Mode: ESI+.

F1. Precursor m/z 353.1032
high:
311.0936 [C18H15O5+],335.0928 [C20H15O5+],333.1132
mid:
305.1154,269.0850,307.0992 [C19H15O4+],312.0956,293.0839 [C18H13O4+],253.0878 [C16H13O3+],336.0960,292.0743,163.0400 [C9H7O3+],291.0794,334.1163,309.1127 [C19H17O4+],289.0872 [C19H13O3+],304.1082
low:
317.0846
Which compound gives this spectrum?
Likely COc1cccc2c1C(=O)c1c(O)cc3c(c1C2=O)C(=O)CC(C)(O)C3 or a close isomer (C20H16O6, [M+H]+). Eluted at 2.8 min.
Candidates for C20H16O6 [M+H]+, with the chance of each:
COc1cccc2c1C(=O)c1c(O)cc3c(c1C2=O)C(=O)CC(C)(O)C3, p=0.44
something else, p=0.56

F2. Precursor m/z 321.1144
high:
305.1188,281.1187
mid:
277.1225 [C19H17O2+],291.1025 [C19H15O3+],224.0837,263.0853,290.0961,262.1006,250.0628,306.1204,248.0799
low:
287.1076,265.0880 [C17H13O3+],273.0927 [C19H13O2+],237.0900 [C16H13O2+],247.0764 [C17H11O2+],279.1017 [C18H15O3+],246.1037
Which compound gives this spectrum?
Ion formula probably C20H17O4+. A better scan would help confirm this. Eluted at 2.4 min.

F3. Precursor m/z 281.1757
high:
153.0550 [C8H9O3+],109.0644 [C7H9O+]
mid:
147.1149 [C11H15+],105.0684 [C8H9+],121.0944,107.0818,119.0867 [C9H11+],91.0514
low:
207.1004 [C12H15O3+],263.1659 [C16H23O3+],93.0672,281.1753 [precursor],225.1113 [C12H17O4+],165.1226,154.0583,127.0396 [C6H7O3+],245.1532 [C16H21O2+],99.0402
Which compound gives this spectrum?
Ion C16H25O4+, likely [M+H]+ of C16H24O4; structure open. Eluted at 2.6 min.
Candidates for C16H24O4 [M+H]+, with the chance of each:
Myxostiolide, C=C1CC(CCCCCCC)OC2OC(=O)C(OC)=C12, p=0.15
Fusarester D, CCC(CO)CC(C)C=C(C)c1cc(=O)cc(OC)o1, p=0.07
something else, p=0.78

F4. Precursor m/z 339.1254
high:
263.1066 [C18H15O2+],306.1226,293.1194 [C19H17O3+],321.1139 [C20H17O4+],279.1028 [C18H15O3+],297.1136 [C18H17O4+],275.1081 [C19H15O2+],278.0934
mid:
288.1144,249.0902 [C17H13O2+],303.1034 [C20H15O3+],322.1163,260.0832,307.1263,261.0919 [C18H13O2+],291.0961,264.0939,339.1235 [precursor]
Annotation?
Ion C20H19O5+, likely [M+H]+ of C20H18O5; structure open. Eluted at 2.8 min.

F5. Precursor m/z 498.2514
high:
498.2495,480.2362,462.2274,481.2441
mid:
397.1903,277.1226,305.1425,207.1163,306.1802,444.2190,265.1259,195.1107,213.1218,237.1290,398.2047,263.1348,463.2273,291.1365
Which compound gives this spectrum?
Mass differences fit H2O to 480.2362, 2 H2O to 462.2274, 3 H2O to 444.2190. Formula: undetermined. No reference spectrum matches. Eluted at 2.6 min.

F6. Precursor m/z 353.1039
high:
335.0904 [C20H15O5+],307.0981 [C19H15O4+],319.0958,291.1015 [C19H15O3+],261.0923 [C18H13O2+],292.0756,289.0830 [C19H13O3+],293.0849,337.1085
mid:
263.0945,308.1046,336.0944,295.0905,253.0838 [C16H13O3+],282.0672,264.0787,248.0894,309.1091 [C19H17O4+]
What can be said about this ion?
Ion C20H17O6+, likely [M+H]+ of C20H16O6; structure open. Eluted at 2.4 min.

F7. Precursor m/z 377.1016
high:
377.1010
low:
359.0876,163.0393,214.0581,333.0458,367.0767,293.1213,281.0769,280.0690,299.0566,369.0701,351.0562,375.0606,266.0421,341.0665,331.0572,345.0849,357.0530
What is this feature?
Ion formula probably C20H18NaO6+. Eluted at 2.2 min.

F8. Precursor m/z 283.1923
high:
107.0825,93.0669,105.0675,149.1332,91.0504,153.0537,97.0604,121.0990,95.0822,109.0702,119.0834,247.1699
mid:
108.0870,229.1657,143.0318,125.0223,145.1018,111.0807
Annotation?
Ion C16H27O4+, likely [M+H]+ of C16H26O4; structure open. Some main peaks are unassigned, so the spectrum may be mixed. Eluted at 2.8 min.

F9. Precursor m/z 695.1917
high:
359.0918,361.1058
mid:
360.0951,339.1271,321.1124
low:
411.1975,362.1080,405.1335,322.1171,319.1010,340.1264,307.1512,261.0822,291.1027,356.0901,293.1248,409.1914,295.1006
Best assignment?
Ion formula probably C40H32NaO10+. Eluted at 2.5 min.

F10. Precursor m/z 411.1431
high:
291.1035 [C19H15O3+],293.0825 [C18H13O4+],311.0937 [C18H15O5+],307.0967 [C19H15O4+],265.0891,353.1031 [C20H17O6+]
mid:
269.0838 [C16H13O4+],335.0928 [C20H15O5+],292.0988,317.0847,294.0823,347.1245 [C22H19O4+],308.1031,312.1011,354.1034,276.0808,266.0893
low:
357.1145 [C23H17O4+]
Best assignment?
Ion C23H23O7+, likely [M+H]+ of C23H22O7; structure open. Eluted at 2.2 min.

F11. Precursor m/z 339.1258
high:
321.1140 [C20H17O4+],293.1198 [C19H17O3+],289.0873 [C19H13O3+],279.0971,297.1133 [C18H17O4+]
mid:
266.0629,237.0918 [C16H13O2+],322.1180,261.0916 [C18H13O2+],339.1268,265.0872 [C17H13O3+],240.0785,323.1279,278.0968,290.0932,264.0809,296.1049,262.1005
What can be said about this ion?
Ion C20H19O5+, likely [M+H]+ of C20H18O5; structure open. Eluted at 2.1 min.
Candidates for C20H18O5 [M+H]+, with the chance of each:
COc1cccc2c1C1Oc3ccc4c(c3C2O1)C(=O)CC(C)(O)C4, p=0.04
12-deoxo-12-hydroxy-8-O-methyltetrangomycin, COc1cccc2c1C(=O)c1ccc3c(c1C2O)C(=O)CC(C)(O)C3, p=0.03
Donghaecyclinone A, COc1cccc2c1C1Oc3ccc4c(c3C2O1)C(=O)CC(C)C4O, p=0.03
something else, p=0.90

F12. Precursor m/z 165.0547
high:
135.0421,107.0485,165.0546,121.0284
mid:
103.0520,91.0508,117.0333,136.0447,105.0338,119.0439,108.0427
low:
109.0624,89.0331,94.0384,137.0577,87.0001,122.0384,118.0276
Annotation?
Ion formula C9H9O3+; adduct and structure open. Eluted at 2.3 min.

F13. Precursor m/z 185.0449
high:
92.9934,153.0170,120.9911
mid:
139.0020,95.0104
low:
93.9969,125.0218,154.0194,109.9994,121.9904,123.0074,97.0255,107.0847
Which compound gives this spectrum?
Mass differences fit CH4O to 153.0170, C2H6O to 139.0020. Formula: undetermined. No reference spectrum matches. Eluted at 2.3 min.

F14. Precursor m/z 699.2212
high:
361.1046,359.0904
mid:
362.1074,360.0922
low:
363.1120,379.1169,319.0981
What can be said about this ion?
Formula candidates: C31H39O18+ 0.28. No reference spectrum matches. Eluted at 2.5 min.

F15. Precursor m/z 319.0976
high:
291.1029 [C19H15O3+],303.1029
mid:
276.0797,292.1065,248.0818,260.0826,263.0754,288.0760,304.0792,273.0910 [C19H13O2+],259.0795,245.0977 [C18H13O+],277.0884 [C18H13O3+],275.0914,261.0880 [C18H13O2+]
low:
247.0719,274.0994,231.0778 [C17H11O+]
Annotation?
Ion C20H15O4+, likely [M+H]+ of C20H14O4; structure open. Eluted at 2.5 min.

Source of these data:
Source: Streptomyces sp. QL37
MS platform: microTOF LC
Preparation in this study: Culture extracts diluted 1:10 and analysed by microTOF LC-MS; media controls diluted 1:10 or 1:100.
Medium: minimal medium (MM)
Genotype: overexpression of lugOII under ermE promoter
Dataset: Streptomyces species QL37 standards
Repository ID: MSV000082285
